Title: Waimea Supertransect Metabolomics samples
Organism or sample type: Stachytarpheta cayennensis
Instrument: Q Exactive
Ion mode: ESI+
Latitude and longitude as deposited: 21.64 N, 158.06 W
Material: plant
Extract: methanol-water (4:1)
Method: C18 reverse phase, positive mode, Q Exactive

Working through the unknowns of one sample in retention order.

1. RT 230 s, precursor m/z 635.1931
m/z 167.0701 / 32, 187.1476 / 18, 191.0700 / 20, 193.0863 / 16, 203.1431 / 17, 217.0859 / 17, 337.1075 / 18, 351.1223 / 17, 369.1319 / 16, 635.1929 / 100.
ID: Tentative formulas, best first: C28H36NaO15+ (90% of fragment height).

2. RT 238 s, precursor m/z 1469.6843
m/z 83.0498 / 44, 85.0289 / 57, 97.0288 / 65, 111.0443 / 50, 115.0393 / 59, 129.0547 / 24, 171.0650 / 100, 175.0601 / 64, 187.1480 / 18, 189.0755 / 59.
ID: Low-mass fragments fit 129.0547 C6H9O3+, 115.0393 C5H7O3+, 111.0443 C6H7O2+, 97.0288 C5H5O2+, 85.0289 C4H5O2+, 83.0498 C5H7O+.

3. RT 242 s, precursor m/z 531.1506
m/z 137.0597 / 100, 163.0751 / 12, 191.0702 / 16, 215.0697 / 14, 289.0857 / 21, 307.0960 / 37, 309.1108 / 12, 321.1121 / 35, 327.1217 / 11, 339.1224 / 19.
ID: Tentative formulas, best first: C27H23N4O8+ (96% of fragment height).

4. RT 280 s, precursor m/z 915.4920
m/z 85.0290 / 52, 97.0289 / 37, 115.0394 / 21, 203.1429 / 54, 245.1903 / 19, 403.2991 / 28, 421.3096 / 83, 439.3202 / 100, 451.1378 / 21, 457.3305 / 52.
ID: Low-mass fragments fit 115.0394 C5H7O3+, 97.0289 C5H5O2+, 85.0290 C4H5O2+.

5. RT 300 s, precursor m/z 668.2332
m/z 147.0453 / 5 = C9H7O2+, 175.0390 / 16 = C10H7O3+, 179.0714 / 5 = C10H11O3+, 191.0716 / 5 = C11H11O3+, 193.0497 / 13 = C10H9O4+, 205.0490 / 8 = C11H9O4+, 207.0650 / 100 = C11H11O4+, 221.0824 / 6, 363.0891 / 5, 395.1155 / 5.
ID: Best ion formula, uncertain: C34H38NO13+. Confidence 0.70.

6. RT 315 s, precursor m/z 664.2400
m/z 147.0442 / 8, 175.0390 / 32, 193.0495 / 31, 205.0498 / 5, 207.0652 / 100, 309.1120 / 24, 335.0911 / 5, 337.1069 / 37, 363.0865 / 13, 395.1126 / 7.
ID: Tentative formulas, best first: C35H38NO12+ (86% of fragment height).

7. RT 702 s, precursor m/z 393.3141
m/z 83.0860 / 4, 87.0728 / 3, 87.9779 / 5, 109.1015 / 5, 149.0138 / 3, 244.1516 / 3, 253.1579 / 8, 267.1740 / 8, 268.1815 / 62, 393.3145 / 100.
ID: Best ion formula, uncertain: C28H41O+. This scan alone may not settle the call.
